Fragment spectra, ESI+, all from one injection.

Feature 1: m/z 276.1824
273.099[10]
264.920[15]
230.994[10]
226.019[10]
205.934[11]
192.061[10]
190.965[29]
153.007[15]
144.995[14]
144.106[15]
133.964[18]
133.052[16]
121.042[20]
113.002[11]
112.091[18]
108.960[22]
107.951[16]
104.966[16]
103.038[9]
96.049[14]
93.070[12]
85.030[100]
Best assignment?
Ion formula probably C13H26NO5+. A better scan would help confirm this. Some main peaks are unassigned, so the spectrum may be mixed. Elutes at 1.1 min.

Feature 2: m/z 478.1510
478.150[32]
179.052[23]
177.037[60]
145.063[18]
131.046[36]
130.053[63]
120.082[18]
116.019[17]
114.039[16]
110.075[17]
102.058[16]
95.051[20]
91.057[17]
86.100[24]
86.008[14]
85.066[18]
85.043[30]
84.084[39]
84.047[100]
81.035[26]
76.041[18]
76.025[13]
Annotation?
By mass alone: 85.066 C5H9O+, 81.035 C5H5O+, 76.041 C2H6NO2+. Formula: undetermined. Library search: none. Elutes at 2.3 min.

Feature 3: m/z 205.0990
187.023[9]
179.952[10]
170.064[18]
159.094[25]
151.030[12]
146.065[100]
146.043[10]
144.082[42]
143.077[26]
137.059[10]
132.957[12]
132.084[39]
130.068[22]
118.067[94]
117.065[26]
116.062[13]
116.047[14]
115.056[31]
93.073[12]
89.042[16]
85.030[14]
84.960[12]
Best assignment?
Likely formula C11H12N2O2 ([M+H]+, ion C11H13N2O2+). Some main peaks are unassigned, so the spectrum may be mixed. Elutes at 1.3 min.

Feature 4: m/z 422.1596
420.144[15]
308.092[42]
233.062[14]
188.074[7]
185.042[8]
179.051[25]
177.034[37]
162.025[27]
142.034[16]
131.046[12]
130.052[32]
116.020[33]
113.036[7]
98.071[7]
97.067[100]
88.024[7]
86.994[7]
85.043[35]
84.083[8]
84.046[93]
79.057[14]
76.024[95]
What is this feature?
Likely formula C16H27N3O8S ([M+H]+, ion C16H28N3O8S+). Some main peaks are unassigned, so the spectrum may be mixed. Elutes at 2.3 min.

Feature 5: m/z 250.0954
250.094[15] (precursor)
239.152[5]
221.039[5]
197.082[6]
189.068[5]
178.069[5]
177.071[9]
176.992[5]
174.988[8]
153.039[12] (C5H5N4O2+)
137.040[5]
136.064[100]
131.998[6]
120.980[6]
119.034[10] (C5H3N4+)
118.093[7]
110.039[5]
94.042[5]
86.008[7]
85.030[8]
81.072[5]
80.053[11]
Annotation?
Likely formula C10H11N5O3 ([M+H]+, ion C10H12N5O3+). A better scan would help confirm this. Estimated probability 0.81. Elutes at 0.7 min.

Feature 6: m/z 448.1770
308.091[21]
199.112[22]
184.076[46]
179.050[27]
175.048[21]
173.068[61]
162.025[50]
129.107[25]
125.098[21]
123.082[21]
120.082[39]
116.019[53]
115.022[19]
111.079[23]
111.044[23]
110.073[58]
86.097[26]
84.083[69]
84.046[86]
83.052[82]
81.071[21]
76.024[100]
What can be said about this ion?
By mass alone: 86.097 C5H12N+, 81.071 C6H9+. Often a marker: 86.097 (leucine or isoleucine immonium); isomers are possible. Formula: undetermined. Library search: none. Elutes at 2.4 min.

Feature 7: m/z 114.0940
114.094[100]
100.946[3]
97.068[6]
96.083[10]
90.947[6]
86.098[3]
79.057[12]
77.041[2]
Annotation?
Mass differences fit NH3 to 97.068, H2O to 96.083, CO to 86.098, H2O + NH3 to 79.057. By mass alone: 86.098 C5H12N+. Often a marker: 86.098 (leucine or isoleucine immonium); isomers are possible. Formula: undetermined. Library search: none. Elutes at 2.3 min.

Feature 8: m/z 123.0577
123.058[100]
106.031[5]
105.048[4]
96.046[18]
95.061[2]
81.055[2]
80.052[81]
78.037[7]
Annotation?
Mass differences fit HCN to 96.046, HNCO to 80.052. Formula: undetermined. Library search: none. Elutes at 0.9 min.

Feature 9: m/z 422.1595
420.152[18]
308.092[22]
275.110[23] (C12H19O7+)
213.042[13]
185.038[19]
179.053[24] (C10H11OS+)
177.034[71]
173.101[13] (C9H17OS+)
162.025[27]
160.013[13]
154.068[14] (C8H12NS+)
144.011[14] (C5H6NO2S+)
141.067[16] (C6H9N2O2+)
123.058[21] (C3H11N2OS+)
112.043[20]
97.066[100] (C6H9O+)
95.049[12] (C6H7O+)
88.003[13] (C2H2NO3+)
85.043[23]
84.047[56]
76.043[13]
76.023[78]
Identity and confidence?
Likely formula C16H27N3O8S ([M+H]+, ion C16H28N3O8S+). A better scan would help confirm this. Estimated probability 0.71. Elutes at 1.3 min.

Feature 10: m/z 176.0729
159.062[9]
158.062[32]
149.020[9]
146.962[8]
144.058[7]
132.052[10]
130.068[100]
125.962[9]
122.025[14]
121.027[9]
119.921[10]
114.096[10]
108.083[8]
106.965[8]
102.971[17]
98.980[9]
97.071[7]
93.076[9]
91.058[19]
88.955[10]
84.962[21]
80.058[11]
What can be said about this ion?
Mass differences fit H2O to 158.062, CH2O2 to 130.068. Formula candidates: C7H14NO2S+, score 0.54. If right, neutral C7H13NO2S, [M+H]+. Under C7H14NO2S+: fragment formulas: 158.062 C7H12NOS+, 130.068 C6H12NS+, 91.058 C4H11S+. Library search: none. Elutes at 2.1 min.

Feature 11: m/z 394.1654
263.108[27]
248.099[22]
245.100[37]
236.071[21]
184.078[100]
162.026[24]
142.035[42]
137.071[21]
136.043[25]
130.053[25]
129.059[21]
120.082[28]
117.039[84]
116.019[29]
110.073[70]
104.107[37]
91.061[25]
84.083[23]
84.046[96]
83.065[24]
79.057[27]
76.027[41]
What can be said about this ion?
By mass alone: 120.082 C8H10N+, 104.107 C5H14NO+, 84.083 C5H10N+, 84.046 C4H6NO+. Often a marker: 120.082 (phenylalanine immonium), 104.107 (choline), 84.083 (lysine or pipecolate immonium); isomers are possible. Formula: undetermined. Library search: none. Elutes at 2.4 min.

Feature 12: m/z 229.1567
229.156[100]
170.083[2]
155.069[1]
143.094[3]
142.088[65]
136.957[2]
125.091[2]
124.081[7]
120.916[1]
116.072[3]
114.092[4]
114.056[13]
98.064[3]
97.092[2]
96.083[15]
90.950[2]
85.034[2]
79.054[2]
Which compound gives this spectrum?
Ion formula probably C11H21N2O3+. A better scan would help confirm this. Elutes at 0.9 min.

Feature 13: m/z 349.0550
300.846[3]
259.041[3]
230.122[4]
190.961[2]
153.043[3]
138.052[11]
137.119[3]
137.048[100]
137.021[2]
136.062[9] (C4H10NO4+)
132.960[3]
128.082[2]
120.961[2]
120.084[2]
111.033[2]
110.035[2]
97.879[2]
97.030[10]
95.048[3]
94.042[11]
85.028[3]
84.964[3]
What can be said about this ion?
[M+H]+ of C10H13N4O8P, probably Inosine-5'-monophosphate, O=c1nc[nH]c2c1ncn2C1OC(COP(=O)(O)O)C(O)C1O. Estimated probability 0.81. Elutes at 0.7 min.
Chance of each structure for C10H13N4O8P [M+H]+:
Inosine-5'-monophosphate, O=c1nc[nH]c2c1ncn2C1OC(COP(=O)(O)O)C(O)C1O, p=81%
other, p=19%

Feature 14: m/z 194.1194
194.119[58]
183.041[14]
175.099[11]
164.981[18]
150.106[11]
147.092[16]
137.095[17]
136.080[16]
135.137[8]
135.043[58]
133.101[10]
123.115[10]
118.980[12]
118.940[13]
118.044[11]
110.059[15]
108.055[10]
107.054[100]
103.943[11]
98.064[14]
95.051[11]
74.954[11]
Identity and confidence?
Ion formula C11H16NO2+; adduct and structure open. A better scan would help confirm this. Some main peaks are unassigned, so the spectrum may be mixed. Elutes at 2.2 min.

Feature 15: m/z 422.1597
371.966[15]
308.098[42] (C15H18NO4S+)
289.051[20]
233.060[23] (C8H13N2O4S+)
179.050[39]
177.036[46]
170.072[15] (C10H8N3+)
162.022[27] (C5H8NO3S+)
154.950[14]
142.039[15]
131.048[19]
130.055[50]
129.070[20] (C10H9+)
117.059[16]
115.079[16]
113.039[29] (C9H5+)
97.068[54]
86.995[13]
86.055[14]
85.043[42]
84.047[61]
76.023[100]
Best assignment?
Likely formula C16H27N3O8S ([M+H]+, ion C16H28N3O8S+). Estimated probability 0.76. Elutes at 1.7 min.
Chance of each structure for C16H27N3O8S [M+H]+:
CCC(O)C(CC=O)SCC(NC(=O)CCC(N)C(=O)O)C(=O)NCC(=O)O (in silico), p=12%
other, p=88%

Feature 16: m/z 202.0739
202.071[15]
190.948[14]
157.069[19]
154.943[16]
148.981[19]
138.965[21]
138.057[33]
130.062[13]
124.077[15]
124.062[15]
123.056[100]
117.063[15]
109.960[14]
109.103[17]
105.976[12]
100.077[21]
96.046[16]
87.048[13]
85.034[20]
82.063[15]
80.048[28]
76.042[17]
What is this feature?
Mass differences fit CH2O2 + H2O to 138.057. By mass alone: 100.077 C5H10NO+, 96.046 C5H6NO+. Formula: undetermined. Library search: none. Elutes at 0.9 min.

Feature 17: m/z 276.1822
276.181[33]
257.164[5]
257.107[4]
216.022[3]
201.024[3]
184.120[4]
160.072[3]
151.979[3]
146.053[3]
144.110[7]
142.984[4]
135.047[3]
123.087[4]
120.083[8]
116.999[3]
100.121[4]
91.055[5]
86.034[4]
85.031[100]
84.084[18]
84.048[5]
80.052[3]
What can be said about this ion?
Ion formula C13H26NO5+; adduct and structure open. A better scan would help confirm this. Some main peaks are unassigned, so the spectrum may be mixed. Elutes at 2.3 min.

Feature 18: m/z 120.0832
120.083[84] (precursor)
118.070[4]
105.048[31]
104.057[6]
103.057[100] (C5H11S+)
96.052[3]
95.050[7]
93.072[10]
91.057[27] (C4H11S+)
80.054[5]
79.055[3]
77.039[3]
What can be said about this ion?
Ion formula probably C5H14NS+. The call may need more than this one scan. Estimated probability 0.69. Elutes at 0.8 min.

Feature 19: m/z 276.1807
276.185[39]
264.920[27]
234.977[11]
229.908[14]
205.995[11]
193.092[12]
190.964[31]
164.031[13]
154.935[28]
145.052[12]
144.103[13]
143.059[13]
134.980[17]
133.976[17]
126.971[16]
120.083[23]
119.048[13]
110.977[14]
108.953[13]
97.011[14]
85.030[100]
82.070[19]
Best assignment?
Ion formula probably C13H26NO5+. A better scan would help confirm this. Some main peaks are unassigned, so the spectrum may be mixed. Elutes at 1.8 min.

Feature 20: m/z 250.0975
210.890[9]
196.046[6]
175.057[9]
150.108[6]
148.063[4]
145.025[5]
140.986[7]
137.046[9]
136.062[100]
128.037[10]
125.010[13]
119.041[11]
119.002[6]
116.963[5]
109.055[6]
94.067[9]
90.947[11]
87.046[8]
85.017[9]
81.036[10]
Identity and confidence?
By mass alone: 94.067 C6H8N+, 87.046 C4H7O2+. Formula: undetermined. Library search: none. Elutes at 1.3 min.

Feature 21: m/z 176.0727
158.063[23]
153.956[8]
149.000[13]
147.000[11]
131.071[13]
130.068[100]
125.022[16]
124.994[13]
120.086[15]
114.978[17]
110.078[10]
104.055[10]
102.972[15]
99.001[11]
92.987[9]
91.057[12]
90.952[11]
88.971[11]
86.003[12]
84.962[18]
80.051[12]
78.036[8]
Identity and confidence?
Ion formula C10H10NO2+; adduct and structure open. A better scan would help confirm this. Some main peaks are unassigned, so the spectrum may be mixed. Elutes at 1.6 min.

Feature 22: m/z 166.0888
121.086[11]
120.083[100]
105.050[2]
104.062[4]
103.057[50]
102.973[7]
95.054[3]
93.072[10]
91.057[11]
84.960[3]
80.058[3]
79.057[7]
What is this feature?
Mass differences fit CH2O2 to 120.083, C2H5NO2 to 91.057. Formula candidates: C6H16NO2S+, score 0.12. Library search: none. Elutes at 1.1 min.

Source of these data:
Organism: Mus musculus
Instrument: maXis
Material: heart tissue
Health: uninfected control
Study: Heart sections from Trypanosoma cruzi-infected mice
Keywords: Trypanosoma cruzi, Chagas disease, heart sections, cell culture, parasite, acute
